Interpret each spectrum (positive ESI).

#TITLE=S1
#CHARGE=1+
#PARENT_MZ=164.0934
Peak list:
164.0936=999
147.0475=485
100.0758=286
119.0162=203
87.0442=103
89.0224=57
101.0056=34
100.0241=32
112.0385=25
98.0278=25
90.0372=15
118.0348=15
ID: Ion C7H10N5+, likely [M+H]+ of C7H9N5; structure open. It comes off at 64 s.

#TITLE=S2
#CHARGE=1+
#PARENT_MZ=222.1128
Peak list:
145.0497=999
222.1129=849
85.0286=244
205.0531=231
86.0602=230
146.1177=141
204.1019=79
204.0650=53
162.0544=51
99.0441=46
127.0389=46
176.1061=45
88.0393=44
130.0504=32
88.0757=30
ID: Best ion formula, uncertain: C12H16NO3+. It comes off at 63 s.

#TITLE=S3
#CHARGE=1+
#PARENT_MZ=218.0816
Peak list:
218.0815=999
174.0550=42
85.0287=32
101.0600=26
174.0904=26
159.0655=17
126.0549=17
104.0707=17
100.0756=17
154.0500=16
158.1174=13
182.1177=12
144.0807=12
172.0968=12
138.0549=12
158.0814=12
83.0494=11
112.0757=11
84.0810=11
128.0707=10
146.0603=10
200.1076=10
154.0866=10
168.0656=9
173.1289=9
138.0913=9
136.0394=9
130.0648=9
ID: Composition C12H12NO3+; not identified further. A better scan would help confirm this. It comes off at 63 s.

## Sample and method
Source given for the study: environmental samples
Mass spectrometer: Q Exactive
Study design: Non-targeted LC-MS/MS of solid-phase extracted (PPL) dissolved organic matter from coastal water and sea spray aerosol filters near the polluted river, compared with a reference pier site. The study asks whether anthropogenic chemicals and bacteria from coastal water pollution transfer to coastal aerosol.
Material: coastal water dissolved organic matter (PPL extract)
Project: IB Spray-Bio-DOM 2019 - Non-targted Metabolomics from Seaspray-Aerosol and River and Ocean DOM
